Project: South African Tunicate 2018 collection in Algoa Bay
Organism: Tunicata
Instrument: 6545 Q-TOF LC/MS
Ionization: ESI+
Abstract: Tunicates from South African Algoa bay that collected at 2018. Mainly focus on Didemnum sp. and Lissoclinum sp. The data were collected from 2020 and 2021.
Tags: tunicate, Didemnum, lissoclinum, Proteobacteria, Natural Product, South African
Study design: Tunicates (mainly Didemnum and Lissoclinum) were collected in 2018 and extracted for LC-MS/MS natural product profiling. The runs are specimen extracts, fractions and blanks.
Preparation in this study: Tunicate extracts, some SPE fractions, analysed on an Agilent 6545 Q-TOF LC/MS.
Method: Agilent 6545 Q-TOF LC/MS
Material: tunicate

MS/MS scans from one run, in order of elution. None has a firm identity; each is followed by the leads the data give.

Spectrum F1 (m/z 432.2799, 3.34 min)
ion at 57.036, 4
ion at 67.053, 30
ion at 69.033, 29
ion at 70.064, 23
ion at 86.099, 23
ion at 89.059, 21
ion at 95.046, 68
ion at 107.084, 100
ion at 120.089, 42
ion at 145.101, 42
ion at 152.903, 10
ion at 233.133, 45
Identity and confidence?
Tentative composition C18H42NO10+. This scan alone may not settle the call.

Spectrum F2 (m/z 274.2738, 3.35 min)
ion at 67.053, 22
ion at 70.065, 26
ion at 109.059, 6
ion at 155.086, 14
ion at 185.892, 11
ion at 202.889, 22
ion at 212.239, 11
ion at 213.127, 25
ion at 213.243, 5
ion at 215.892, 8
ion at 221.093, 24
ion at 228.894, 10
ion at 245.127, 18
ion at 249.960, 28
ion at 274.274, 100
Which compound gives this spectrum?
Composition C16H36NO2+; not identified further. This scan alone may not settle the call.

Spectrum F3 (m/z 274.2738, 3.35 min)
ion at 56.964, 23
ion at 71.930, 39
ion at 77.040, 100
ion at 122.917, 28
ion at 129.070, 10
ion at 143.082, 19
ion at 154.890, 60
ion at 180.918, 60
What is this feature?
Tentative composition C16H36NO2+. Much of the strong signal is not assigned to this ion.

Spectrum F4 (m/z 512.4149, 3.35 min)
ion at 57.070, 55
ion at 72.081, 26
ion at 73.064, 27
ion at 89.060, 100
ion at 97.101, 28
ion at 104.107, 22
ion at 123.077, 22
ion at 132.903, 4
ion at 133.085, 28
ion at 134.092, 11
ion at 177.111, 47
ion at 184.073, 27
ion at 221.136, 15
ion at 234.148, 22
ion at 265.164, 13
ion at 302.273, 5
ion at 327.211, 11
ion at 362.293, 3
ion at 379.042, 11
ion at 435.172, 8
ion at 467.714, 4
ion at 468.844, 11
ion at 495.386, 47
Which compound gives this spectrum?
Tentative composition C26H58NO8+.
Annotated peaks: 57.070 C4H9+; 73.064 C4H9O+; 89.060 C4H9O2+; 97.101 C7H13+; 184.073 C9H12O4+•; 234.148 C14H20NO2+; 265.164 C12H25O6+; 495.386 C26H55O8+ (loss of NH3)

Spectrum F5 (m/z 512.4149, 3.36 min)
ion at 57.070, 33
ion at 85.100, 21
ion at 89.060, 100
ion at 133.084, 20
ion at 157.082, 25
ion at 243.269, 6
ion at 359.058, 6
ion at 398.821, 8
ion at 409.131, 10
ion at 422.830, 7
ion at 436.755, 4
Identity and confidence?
Ion C26H58NO8+, likely [M+NH4]+ of C26H54O8; structure open. This scan alone may not settle the call.
Annotated peaks: 57.070 C4H9+; 89.060 C4H9O2+; 243.269 C16H35O+
Possible structures for C26H54O8 [M+NH4]+ (probability): Dodecylheptaglycol, CCCCCCCCCCCCOCCOCCOCCOCCOCCOCCOCCO 31%; CCCCCCCOCCOCCOCCOCCOCCOCCOCCOCCCCC 8%; CCCCCCOCCOCCOCCOCCOCCOCCOCCOCCCCCC 3%; other 58%

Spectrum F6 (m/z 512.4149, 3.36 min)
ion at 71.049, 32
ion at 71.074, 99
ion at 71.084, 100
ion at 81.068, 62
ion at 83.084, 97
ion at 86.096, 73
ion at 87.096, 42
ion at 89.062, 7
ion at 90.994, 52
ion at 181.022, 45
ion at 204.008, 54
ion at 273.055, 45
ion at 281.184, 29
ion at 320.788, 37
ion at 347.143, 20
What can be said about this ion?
Composition C26H58NO8+; not identified further. This scan alone may not settle the call.

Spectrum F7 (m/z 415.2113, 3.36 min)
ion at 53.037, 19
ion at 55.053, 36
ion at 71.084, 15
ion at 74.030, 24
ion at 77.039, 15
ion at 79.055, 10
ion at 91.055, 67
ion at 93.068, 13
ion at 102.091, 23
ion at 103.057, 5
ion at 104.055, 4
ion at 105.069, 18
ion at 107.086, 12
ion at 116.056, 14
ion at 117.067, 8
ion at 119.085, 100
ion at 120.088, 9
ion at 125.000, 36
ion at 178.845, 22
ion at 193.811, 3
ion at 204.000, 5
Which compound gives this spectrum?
Tentative composition C24H31O6+.
Annotated peaks: 55.053 C4H7+; 77.039 C6H5+; 79.055 C6H7+; 91.055 C7H7+; 105.069 C8H9+; 107.086 C8H11+; 119.085 C9H11+
Possible structures for C24H32O7 [M+H-H2O]+ (probability): Schizandrin, COc1cc2c(c(OC)c1OC)-c1c(cc(OC)c(OC)c1OC)CC(C)(O)C(C)C2 11%; other 89%

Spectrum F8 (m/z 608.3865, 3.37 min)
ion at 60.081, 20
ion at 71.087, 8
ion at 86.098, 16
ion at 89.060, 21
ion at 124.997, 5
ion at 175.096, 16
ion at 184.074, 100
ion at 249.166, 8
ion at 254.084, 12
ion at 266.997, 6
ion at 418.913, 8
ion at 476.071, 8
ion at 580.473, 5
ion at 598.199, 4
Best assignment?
By mass alone: 89.060 C4H9O2+, 60.081 C3H10N+. Commonly read as 89.060 (polyethylene glycol unit), though other structures fit.

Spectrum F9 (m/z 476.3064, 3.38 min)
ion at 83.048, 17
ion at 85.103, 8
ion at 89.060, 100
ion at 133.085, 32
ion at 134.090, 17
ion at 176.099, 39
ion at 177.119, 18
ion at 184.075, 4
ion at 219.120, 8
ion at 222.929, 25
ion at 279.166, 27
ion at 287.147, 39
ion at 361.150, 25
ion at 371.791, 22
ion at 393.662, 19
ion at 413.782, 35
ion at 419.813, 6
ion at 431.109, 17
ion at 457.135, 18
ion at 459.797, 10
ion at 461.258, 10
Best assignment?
Likely decaethylene glycol, OCCOCCOCCOCCOCCOCCOCCOCCOCCOCCO (C20H42O11, [M+NH4]+). Much of the strong signal is not assigned to this ion.

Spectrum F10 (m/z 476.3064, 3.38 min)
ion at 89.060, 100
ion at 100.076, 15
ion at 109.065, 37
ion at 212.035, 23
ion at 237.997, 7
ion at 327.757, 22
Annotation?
Likely decaethylene glycol, OCCOCCOCCOCCOCCOCCOCCOCCOCCOCCO (C20H42O11, [M+NH4]+).
Annotated peaks: 89.060 C4H9O2+ (*CCOCCO); 109.065 C7H9O+
Possible structures for C20H42O11 [M+NH4]+ (probability): decaethylene glycol, OCCOCCOCCOCCOCCOCCOCCOCCOCCOCCO 83%; other 17%

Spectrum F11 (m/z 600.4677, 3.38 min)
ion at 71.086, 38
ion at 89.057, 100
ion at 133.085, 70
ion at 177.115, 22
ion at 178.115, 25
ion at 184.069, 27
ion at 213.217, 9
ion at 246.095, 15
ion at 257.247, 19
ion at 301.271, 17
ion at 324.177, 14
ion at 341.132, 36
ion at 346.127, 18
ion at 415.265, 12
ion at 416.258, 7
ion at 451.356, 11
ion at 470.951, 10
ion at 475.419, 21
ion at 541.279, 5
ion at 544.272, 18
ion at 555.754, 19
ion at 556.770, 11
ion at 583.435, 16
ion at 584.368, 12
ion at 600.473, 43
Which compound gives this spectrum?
Composition C30H66NO10+; not identified further. Much of the strong signal is not assigned to this ion.

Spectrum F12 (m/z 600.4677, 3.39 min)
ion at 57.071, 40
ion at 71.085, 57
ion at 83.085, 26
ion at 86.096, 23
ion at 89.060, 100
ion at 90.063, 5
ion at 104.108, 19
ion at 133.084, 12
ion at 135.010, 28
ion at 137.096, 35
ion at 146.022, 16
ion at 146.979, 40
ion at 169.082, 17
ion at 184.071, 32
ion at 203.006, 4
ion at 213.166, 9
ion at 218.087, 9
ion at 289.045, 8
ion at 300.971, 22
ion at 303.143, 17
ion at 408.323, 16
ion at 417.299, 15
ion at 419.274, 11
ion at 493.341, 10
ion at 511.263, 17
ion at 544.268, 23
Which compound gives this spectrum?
By mass alone: 137.096 C9H13O+, 104.108 C5H14NO+, 89.060 C4H9O2+, 86.096 C5H12N+, 83.085 C6H11+, 71.085 C5H11+. Commonly read as 104.108 (choline), 89.060 (polyethylene glycol unit), though other structures fit.

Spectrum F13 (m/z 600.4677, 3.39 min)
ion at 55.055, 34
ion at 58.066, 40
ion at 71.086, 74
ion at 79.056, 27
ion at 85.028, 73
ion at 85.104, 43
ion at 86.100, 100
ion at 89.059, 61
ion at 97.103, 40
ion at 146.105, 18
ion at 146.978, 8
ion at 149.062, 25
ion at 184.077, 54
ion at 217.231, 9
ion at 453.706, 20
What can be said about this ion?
By mass alone: 89.059 C4H9O2+, 85.028 C4H5O2+, 71.086 C5H11+, 55.055 C4H7+. Commonly read as 89.059 (polyethylene glycol unit), though other structures fit.

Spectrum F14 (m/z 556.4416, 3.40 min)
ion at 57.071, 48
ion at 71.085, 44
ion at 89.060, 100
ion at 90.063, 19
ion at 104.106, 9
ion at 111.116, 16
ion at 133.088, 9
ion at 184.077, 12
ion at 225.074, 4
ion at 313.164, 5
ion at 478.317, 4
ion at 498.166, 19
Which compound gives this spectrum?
[M+NH4]+ of C28H58O9; probably Octaethylene glycol monododecyl ether, CCCCCCCCCCCCOCCOCCOCCOCCOCCOCCOCCOCCO or a near isomer.
Annotated peaks: 57.071 C4H9+; 71.085 C5H11+; 89.060 C4H9O2+; 111.116 C8H15+
Possible structures for C28H58O9 [M+NH4]+ (probability): Octaethylene glycol monododecyl ether, CCCCCCCCCCCCOCCOCCOCCOCCOCCOCCOCCOCCO 71%; other 29%

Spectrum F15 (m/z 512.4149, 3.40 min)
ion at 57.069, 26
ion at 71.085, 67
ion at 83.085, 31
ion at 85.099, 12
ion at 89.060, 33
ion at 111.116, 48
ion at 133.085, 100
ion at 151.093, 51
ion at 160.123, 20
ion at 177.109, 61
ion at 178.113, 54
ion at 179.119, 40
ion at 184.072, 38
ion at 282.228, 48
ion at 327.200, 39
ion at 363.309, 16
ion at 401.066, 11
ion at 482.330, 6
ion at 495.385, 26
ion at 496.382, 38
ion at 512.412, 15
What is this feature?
By mass alone: 89.060 C4H9O2+, 83.085 C6H11+, 71.085 C5H11+. Commonly read as 89.060 (polyethylene glycol unit), though other structures fit.
